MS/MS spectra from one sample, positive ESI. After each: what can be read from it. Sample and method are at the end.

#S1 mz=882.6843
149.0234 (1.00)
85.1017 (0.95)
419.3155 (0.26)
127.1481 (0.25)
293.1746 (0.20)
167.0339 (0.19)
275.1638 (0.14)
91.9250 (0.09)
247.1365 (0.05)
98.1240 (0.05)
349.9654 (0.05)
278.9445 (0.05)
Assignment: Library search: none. Formula: undetermined. By mass alone: 127.1481 C9H19+, 85.1017 C6H13+. RT = 487 s

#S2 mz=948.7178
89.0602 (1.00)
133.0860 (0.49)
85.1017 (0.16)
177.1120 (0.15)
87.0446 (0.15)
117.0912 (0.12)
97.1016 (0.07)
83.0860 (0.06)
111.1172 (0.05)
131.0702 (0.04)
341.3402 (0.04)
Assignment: C48H102NO16+; most likely C48H98O16 as [M+NH4]+. No structure assigned. RT = 490 s.
Peaks: 177.1120 C8H17O4+; 133.0860 C6H13O3+; 131.0702 C6H11O3+; 117.0912 C6H13O2+; 111.1172 C8H15+; 97.1016 C7H13+; 89.0602 C4H9O2+; 87.0446 C4H7O2+; 85.1017 C6H13+; 83.0860 C6H11+
Ranked candidates for C48H98O16 [M+NH4]+: CCCCCCCCCCCCCCCCCCOCCOCCOCCOCCOCCOCCOCCOCCOCCOCCOCCOCCOCCOCCOCCO, p=48%; none of these, p=52%

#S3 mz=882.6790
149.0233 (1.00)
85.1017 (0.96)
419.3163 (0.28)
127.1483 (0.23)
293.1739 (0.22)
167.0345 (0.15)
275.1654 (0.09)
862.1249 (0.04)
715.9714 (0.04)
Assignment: Tentative composition C54H92NO8+. Another ion of the same compound would help confirm this. RT = 490 s.
Peaks: 419.3163 C26H43O4+; 293.1739 C17H25O4+; 275.1654 C17H23O3+; 167.0345 C8H7O4+; 149.0233 C8H5O3+; 127.1483 C9H19+; 85.1017 C6H13+

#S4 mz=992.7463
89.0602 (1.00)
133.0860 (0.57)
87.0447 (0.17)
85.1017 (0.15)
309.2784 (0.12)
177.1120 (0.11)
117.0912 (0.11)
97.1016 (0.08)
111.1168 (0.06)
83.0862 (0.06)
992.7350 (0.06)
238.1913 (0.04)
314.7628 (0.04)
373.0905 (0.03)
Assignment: [M+NH4]+ of C50H102O17; a weak lead is CCCCCCCCCCCCCCCCCCOCCOCCOCCOCCOCCOCCOCCOCCOCCOCCOCCOCCOCCOCCOCCOCCO or something close to it. RT = 490 s.
Peaks: 992.7350 precursor; 309.2784 C20H37O2+; 177.1120 C8H17O4+; 133.0860 C6H13O3+; 117.0912 C6H13O2+; 111.1168 C8H15+; 97.1016 C7H13+; 89.0602 C4H9O2+; 87.0447 C4H7O2+; 85.1017 C6H13+; 83.0862 C6H11+
Ranked candidates for C50H102O17 [M+NH4]+: CCCCCCCCCCCCCCCCCCOCCOCCOCCOCCOCCOCCOCCOCCOCCOCCOCCOCCOCCOCCOCCOCCO, p=51%; CC(C)CCCCCCCCCCCCCCCOCCOCCOCCOCCOCCOCCOCCOCCOCCOCCOCCOCCOCCOCCOCCOCCO, p=4%; none of these, p=45%

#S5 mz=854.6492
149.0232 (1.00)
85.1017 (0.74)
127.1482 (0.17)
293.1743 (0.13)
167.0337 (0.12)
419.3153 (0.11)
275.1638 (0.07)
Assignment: [2M+NH4]+ of C26H42O4; a weak lead is Diisononyl phthalate, CC(C)CCCCCCOC(=O)c1ccccc1C(=O)OCCCCCCC(C)C or something close to it. Another ion of the same compound would help confirm this. RT = 491 s.
Peaks: 419.3153 C26H43O4+; 293.1743 C17H25O4+; 275.1638 C17H23O3+; 167.0337 C8H7O4+; 149.0232 C8H5O3+; 127.1482 C9H19+; 85.1017 C6H13+

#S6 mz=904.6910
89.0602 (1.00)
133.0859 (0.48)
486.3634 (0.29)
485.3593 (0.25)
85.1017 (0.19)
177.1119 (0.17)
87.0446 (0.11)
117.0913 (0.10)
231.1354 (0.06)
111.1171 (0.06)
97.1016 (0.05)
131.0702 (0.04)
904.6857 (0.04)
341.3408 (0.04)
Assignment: C46H98NO15+; most likely C46H94O15 as [M+NH4]+. No structure assigned. Class: Organooxygen compounds. RT = 494 s.
Peaks: 904.6857 precursor; 177.1119 C8H17O4+; 133.0859 C6H13O3+; 131.0702 C6H11O3+; 117.0913 C6H13O2+; 111.1171 C8H15+; 97.1016 C7H13+; 89.0602 C4H9O2+; 87.0446 C4H7O2+; 85.1017 C6H13+
Ranked candidates for C46H94O15 [M+NH4]+: CCCCCCCCCCCCCCCCCCOCCOCCOCCOCCOCCOCCOCCOCCOCCOCCOCCOCCOCCOCCO, p=48%; none of these, p=52%

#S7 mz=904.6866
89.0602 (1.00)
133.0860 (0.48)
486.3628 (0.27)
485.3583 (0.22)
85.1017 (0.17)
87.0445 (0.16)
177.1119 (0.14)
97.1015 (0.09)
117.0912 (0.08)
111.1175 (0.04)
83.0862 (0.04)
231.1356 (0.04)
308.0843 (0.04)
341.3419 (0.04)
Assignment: C46H98NO15+; most likely C46H94O15 as [M+NH4]+. No structure assigned. RT = 494 s.
Peaks: 177.1119 C8H17O4+; 133.0860 C6H13O3+; 117.0912 C6H13O2+; 111.1175 C8H15+; 97.1015 C7H13+; 89.0602 C4H9O2+; 87.0445 C4H7O2+; 85.1017 C6H13+; 83.0862 C6H11+
Ranked candidates for C46H94O15 [M+NH4]+: CCCCCCCCCCCCCCCCCCOCCOCCOCCOCCOCCOCCOCCOCCOCCOCCOCCOCCOCCOCCO, p=48%; none of these, p=52%

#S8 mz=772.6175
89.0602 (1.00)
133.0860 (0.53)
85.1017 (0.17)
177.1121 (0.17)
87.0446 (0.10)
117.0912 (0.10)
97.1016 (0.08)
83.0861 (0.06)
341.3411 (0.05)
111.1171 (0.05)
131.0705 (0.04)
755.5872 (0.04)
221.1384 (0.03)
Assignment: [M+NH4]+ of C40H82O12; a weak lead is CCCCCCCCCCCCCCCCCCOCCOCCOCCOCCOCCOCCOCCOCCOCCOCCOCCO or something close to it. Class: Organooxygen compounds. RT = 496 s.
Peaks: 341.3411 C22H45O2+; 177.1121 C8H17O4+; 133.0860 C6H13O3+; 117.0912 C6H13O2+; 111.1171 C8H15+; 97.1016 C7H13+; 89.0602 C4H9O2+; 87.0446 C4H7O2+; 85.1017 C6H13+; 83.0861 C6H11+
Ranked candidates for C40H82O12 [M+NH4]+: CCCCCCCCCCCCCCCCCCOCCOCCOCCOCCOCCOCCOCCOCCOCCOCCOCCO, p=52%; none of these, p=48%

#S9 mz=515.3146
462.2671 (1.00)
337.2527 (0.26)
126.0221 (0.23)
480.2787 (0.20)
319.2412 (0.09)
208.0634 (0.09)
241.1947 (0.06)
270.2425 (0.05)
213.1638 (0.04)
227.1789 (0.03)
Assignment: Tentative composition C26H47N2O6S+. Class: Steroids and steroid derivatives. RT = 497 s.
Peaks: 480.2787 C26H42NO5S+ (H2O + NH3 lost); 462.2671 C26H40NO4S+ (2 H2O + NH3 lost); 270.2425 C16H32NO2+; 241.1947 C18H25+; 213.1638 C16H21+; 208.0634 C7H14NO4S+; 126.0221 C2H8NO3S+

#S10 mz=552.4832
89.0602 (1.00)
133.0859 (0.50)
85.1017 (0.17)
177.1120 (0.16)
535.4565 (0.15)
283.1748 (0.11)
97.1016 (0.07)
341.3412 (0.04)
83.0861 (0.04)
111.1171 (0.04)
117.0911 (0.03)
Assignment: [M+NH4]+ of C30H62O7; a weak lead is CCCCCCCCCCCCCCCCCCOCCOCCOCCOCCOCCOCCO or something close to it. Class: Organooxygen compounds. RT = 498 s.
Peaks: 535.4565 C30H63O7+ (NH3 lost); 283.1748 C12H27O7+; 97.1016 C7H13+; 85.1017 C6H13+; 83.0861 C6H11+
Ranked candidates for C30H62O7 [M+NH4]+: CCCCCCCCCCCCCCCCCCOCCOCCOCCOCCOCCOCCO, p=65%; none of these, p=35%

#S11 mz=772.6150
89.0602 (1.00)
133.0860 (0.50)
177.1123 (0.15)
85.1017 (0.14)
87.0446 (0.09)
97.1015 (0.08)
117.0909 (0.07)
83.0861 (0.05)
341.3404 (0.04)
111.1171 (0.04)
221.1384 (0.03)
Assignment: [M+NH4]+ of C40H82O12; probably CCCCCCCCCCCCCCCCCCOCCOCCOCCOCCOCCOCCOCCOCCOCCOCCOCCO or a near isomer. Class: Organooxygen compounds. RT = 498 s.
Peaks: 177.1123 C8H17O4+; 133.0860 C6H13O3+; 117.0909 C6H13O2+; 97.1015 C7H13+; 89.0602 C4H9O2+; 87.0446 C4H7O2+; 85.1017 C6H13+; 83.0861 C6H11+
Ranked candidates for C40H82O12 [M+NH4]+: CCCCCCCCCCCCCCCCCCOCCOCCOCCOCCOCCOCCOCCOCCOCCOCCOCCO, p=71%; none of these, p=29%

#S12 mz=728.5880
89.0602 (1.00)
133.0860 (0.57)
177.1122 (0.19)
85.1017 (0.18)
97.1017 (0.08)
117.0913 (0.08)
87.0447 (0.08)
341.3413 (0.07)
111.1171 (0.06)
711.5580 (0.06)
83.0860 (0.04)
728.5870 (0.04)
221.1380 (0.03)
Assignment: [M+NH4]+ of C38H78O11; a weak lead is CCCCCCCCCCCCCCCCCCOCCOCCOCCOCCOCCOCCOCCOCCOCCOCCO or something close to it. RT = 499 s.
Peaks: 728.5870 precursor; 341.3413 C22H45O2+; 117.0913 C6H13O2+; 111.1171 C8H15+; 97.1017 C7H13+; 87.0447 C4H7O2+; 85.1017 C6H13+; 83.0860 C6H11+
Ranked candidates for C38H78O11 [M+NH4]+: CCCCCCCCCCCCCCCCCCOCCOCCOCCOCCOCCOCCOCCOCCOCCOCCO, p=53%; none of these, p=47%

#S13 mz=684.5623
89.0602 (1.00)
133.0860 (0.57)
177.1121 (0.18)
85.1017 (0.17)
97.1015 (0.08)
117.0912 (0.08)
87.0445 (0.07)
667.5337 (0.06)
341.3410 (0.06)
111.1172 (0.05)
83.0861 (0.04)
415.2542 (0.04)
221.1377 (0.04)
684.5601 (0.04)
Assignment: [M+NH4]+ of C36H74O10; a weak lead is CCCCCCCCCCCCCCCCCCOCCOCCOCCOCCOCCOCCOCCOCCOCCO or something close to it. Class: Organooxygen compounds. RT = 500 s.
Peaks: 684.5601 precursor; 667.5337 C36H75O10+ (NH3 lost); 341.3410 C22H45O2+; 117.0912 C6H13O2+; 111.1172 C8H15+; 97.1015 C7H13+; 87.0445 C4H7O2+; 85.1017 C6H13+; 83.0861 C6H11+
Ranked candidates for C36H74O10 [M+NH4]+: CCCCCCCCCCCCCCCCCCOCCOCCOCCOCCOCCOCCOCCOCCOCCO, p=54%; none of these, p=46%

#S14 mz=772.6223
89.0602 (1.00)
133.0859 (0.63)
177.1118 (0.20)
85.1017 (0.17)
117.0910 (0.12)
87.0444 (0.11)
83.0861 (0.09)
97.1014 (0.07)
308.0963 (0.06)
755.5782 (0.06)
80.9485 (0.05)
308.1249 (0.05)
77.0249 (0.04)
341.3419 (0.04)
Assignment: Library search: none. Formula: undetermined. By mass alone: 133.0859 C6H13O3+, 117.0910 C6H13O2+, 97.1014 C7H13+, 89.0602 C4H9O2+, 87.0444 C4H7O2+, 85.1017 C6H13+, 83.0861 C6H11+. Commonly read as 133.0859 (polyethylene glycol unit), 89.0602 (polyethylene glycol unit), though other structures fit. RT = 500 s

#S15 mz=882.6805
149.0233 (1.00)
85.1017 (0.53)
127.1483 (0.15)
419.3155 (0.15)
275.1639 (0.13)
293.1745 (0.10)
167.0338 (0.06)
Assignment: C54H92NO8+; most likely C27H44O4 as [2M+NH4]+. No structure assigned. Another ion of the same compound would help confirm this. RT = 501 s.
Peaks: 419.3155 C26H43O4+; 293.1745 C17H25O4+; 275.1639 C17H23O3+; 167.0338 C8H7O4+; 149.0233 C8H5O3+; 127.1483 C9H19+; 85.1017 C6H13+

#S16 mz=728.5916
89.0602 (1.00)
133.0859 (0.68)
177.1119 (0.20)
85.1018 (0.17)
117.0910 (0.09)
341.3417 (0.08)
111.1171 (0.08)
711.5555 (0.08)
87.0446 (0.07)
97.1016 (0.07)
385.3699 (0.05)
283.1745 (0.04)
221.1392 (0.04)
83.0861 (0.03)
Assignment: [M+NH4]+ of C38H78O11; a weak lead is CCCCCCCCCCCCCCCCCCOCCOCCOCCOCCOCCOCCOCCOCCOCCOCCO or something close to it. Class: Organooxygen compounds. RT = 502 s.
Peaks: 341.3417 C22H45O2+; 283.1745 C12H27O7+; 117.0910 C6H13O2+; 111.1171 C8H15+; 97.1016 C7H13+; 87.0446 C4H7O2+; 85.1018 C6H13+
Ranked candidates for C38H78O11 [M+NH4]+: CCCCCCCCCCCCCCCCCCOCCOCCOCCOCCOCCOCCOCCOCCOCCOCCO, p=53%; none of these, p=47%

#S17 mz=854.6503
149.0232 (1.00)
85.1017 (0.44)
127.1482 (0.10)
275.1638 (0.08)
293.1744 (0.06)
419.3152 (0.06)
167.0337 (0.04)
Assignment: [2M+NH4]+ of C26H42O4; a weak lead is Diisononyl phthalate, CC(C)CCCCCCOC(=O)c1ccccc1C(=O)OCCCCCCC(C)C or something close to it. Another ion of the same compound would help confirm this. RT = 502 s.
Peaks: 419.3152 C26H43O4+; 293.1744 C17H25O4+; 275.1638 C17H23O3+; 167.0337 C8H7O4+; 149.0232 C8H5O3+; 127.1482 C9H19+; 85.1017 C6H13+

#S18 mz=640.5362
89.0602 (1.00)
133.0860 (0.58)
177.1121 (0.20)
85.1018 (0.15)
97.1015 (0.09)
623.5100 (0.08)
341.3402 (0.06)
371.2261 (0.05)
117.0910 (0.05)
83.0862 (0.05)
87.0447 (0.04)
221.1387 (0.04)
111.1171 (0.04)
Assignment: [M+NH4]+ of C34H70O9; a weak lead is CCCCCCCCCCCCCCCCCCOCCOCCOCCOCCOCCOCCOCCOCCO or something close to it. RT = 503 s.
Peaks: 623.5100 C34H71O9+ (NH3 lost); 371.2261 C16H35O9+; 341.3402 C22H45O2+; 117.0910 C6H13O2+; 111.1171 C8H15+; 97.1015 C7H13+; 87.0447 C4H7O2+; 85.1018 C6H13+; 83.0862 C6H11+
Ranked candidates for C34H70O9 [M+NH4]+: CCCCCCCCCCCCCCCCCCOCCOCCOCCOCCOCCOCCOCCOCCO, p=63%; none of these, p=37%

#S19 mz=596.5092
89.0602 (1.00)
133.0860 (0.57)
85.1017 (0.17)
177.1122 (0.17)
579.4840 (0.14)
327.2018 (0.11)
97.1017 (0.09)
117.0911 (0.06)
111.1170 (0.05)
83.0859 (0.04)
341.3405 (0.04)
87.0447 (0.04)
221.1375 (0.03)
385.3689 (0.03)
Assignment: [M+NH4]+ of C32H66O8; a weak lead is CCCCCCCCCCCCCCCCCCOCCOCCOCCOCCOCCOCCOCCO or something close to it. RT = 504 s.
Peaks: 579.4840 C32H67O8+ (NH3 lost); 327.2018 C14H31O8+; 117.0911 C6H13O2+; 111.1170 C8H15+; 97.1017 C7H13+; 85.1017 C6H13+; 83.0859 C6H11+
Ranked candidates for C32H66O8 [M+NH4]+: CCCCCCCCCCCCCCCCCCOCCOCCOCCOCCOCCOCCOCCO, p=50%; none of these, p=50%

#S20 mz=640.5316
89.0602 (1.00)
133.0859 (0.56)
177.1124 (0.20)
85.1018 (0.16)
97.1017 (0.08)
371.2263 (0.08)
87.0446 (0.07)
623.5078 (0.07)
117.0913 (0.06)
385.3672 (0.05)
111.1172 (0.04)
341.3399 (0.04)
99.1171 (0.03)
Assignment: [M+NH4]+ of C34H70O9; a weak lead is CCCCCCCCCCCCCCCCCCOCCOCCOCCOCCOCCOCCOCCOCCO or something close to it. Class: Organooxygen compounds. RT = 504 s.
Peaks: 623.5078 C34H71O9+ (NH3 lost); 371.2263 C16H35O9+; 341.3399 C22H45O2+; 117.0913 C6H13O2+; 111.1172 C8H15+; 97.1017 C7H13+; 87.0446 C4H7O2+; 85.1018 C6H13+
Ranked candidates for C34H70O9 [M+NH4]+: CCCCCCCCCCCCCCCCCCOCCOCCOCCOCCOCCOCCOCCOCCO, p=63%; none of these, p=37%

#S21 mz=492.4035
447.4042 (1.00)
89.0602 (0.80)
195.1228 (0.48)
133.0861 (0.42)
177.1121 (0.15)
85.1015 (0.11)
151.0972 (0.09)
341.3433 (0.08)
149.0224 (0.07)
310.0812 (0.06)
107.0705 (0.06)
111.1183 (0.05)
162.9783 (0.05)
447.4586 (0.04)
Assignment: Tentative composition C30H54NO4+. Another ion of the same compound would help confirm this. RT = 506 s

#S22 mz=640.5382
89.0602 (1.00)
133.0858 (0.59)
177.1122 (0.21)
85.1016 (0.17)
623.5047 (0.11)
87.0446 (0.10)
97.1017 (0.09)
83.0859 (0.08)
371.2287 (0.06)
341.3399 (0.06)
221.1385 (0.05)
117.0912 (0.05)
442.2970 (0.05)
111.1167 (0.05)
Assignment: [M+NH4]+ of C34H70O9; a weak lead is CCCCCCCCCCCCCCCCCCOCCOCCOCCOCCOCCOCCOCCOCCO or something close to it. Class: Organooxygen compounds. RT = 506 s.
Peaks: 371.2287 C16H35O9+; 341.3399 C22H45O2+; 117.0912 C6H13O2+; 111.1167 C8H15+; 97.1017 C7H13+; 87.0446 C4H7O2+; 85.1016 C6H13+; 83.0859 C6H11+
Ranked candidates for C34H70O9 [M+NH4]+: CCCCCCCCCCCCCCCCCCOCCOCCOCCOCCOCCOCCOCCOCCO, p=63%; none of these, p=37%

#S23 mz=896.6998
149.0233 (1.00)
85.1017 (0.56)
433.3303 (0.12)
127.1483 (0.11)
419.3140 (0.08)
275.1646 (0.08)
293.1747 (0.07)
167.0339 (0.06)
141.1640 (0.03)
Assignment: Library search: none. Formula: undetermined. By mass alone: 127.1483 C9H19+, 85.1017 C6H13+. RT = 506 s

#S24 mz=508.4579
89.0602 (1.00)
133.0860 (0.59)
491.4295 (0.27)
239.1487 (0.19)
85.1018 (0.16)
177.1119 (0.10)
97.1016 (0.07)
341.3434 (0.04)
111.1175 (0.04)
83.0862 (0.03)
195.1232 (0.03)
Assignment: [M+NH4]+ of C28H58O6; a weak lead is 2-[2-[2-[2-(2-octadecoxyethoxy)ethoxy]ethoxy]ethoxy]ethanol, CCCCCCCCCCCCCCCCCCOCCOCCOCCOCCOCCO or something close to it. Class: Organooxygen compounds. RT = 507 s.
Peaks: 491.4295 C28H59O6+ (NH3 lost); 239.1487 C10H23O6+; 97.1016 C7H13+; 85.1018 C6H13+
Ranked candidates for C28H58O6 [M+NH4]+: 2-[2-[2-[2-(2-octadecoxyethoxy)ethoxy]ethoxy]ethoxy]ethanol, CCCCCCCCCCCCCCCCCCOCCOCCOCCOCCOCCO, p=60%; none of these, p=40%

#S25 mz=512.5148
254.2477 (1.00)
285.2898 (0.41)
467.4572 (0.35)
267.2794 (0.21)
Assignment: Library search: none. Tentative formulas, best first: C31H66N3O2+ (100% of fragment height). Mass differences fit C2H7N to 467.4572. RT = 509 s

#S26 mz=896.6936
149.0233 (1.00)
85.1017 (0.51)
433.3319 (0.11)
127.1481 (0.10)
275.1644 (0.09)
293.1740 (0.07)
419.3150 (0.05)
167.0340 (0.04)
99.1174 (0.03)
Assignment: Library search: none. Formula: undetermined. By mass alone: 127.1481 C9H19+, 85.1017 C6H13+. RT = 511 s

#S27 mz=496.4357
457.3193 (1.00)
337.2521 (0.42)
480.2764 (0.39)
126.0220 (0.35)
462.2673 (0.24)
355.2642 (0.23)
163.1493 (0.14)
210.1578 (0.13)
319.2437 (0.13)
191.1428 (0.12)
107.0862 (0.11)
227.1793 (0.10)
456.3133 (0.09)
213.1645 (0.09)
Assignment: The ion is C30H58NO4+. A better scan would help confirm this. Much of the strong signal is not assigned to this ion. RT = 512 s

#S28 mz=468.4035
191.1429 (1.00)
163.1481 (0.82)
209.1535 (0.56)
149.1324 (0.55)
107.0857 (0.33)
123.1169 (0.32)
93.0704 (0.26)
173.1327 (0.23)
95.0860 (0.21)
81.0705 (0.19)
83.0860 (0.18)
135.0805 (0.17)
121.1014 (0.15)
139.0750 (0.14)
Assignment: C28H54NO4+; most likely C28H50O4 as [M+NH4]+. No structure assigned. RT = 520 s.
Peaks: 209.1535 C13H21O2+; 191.1429 C13H19O+; 173.1327 C13H17+; 163.1481 C12H19+; 149.1324 C11H17+; 139.0750 C8H11O2+; 135.0805 C9H11O+; 123.1169 C9H15+; 121.1014 C9H13+; 107.0857 C8H11+; 95.0860 C7H11+; 93.0704 C7H9+; 83.0860 C6H11+; 81.0705 C6H9+

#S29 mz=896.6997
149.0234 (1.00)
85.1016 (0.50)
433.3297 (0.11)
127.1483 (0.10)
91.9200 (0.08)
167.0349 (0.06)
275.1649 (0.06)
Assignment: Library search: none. Formula: undetermined. By mass alone: 127.1483 C9H19+, 85.1016 C6H13+. RT = 523 s

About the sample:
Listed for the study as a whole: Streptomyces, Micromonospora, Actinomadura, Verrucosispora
Acquired on: Q Exactive
Time: 7 days
Extract: ethyl acetate
Method: Q Exactive, C18, positive mode
Medium: medium A1
Material: bacterial culture crude extract
Strain: PTE-049
Title: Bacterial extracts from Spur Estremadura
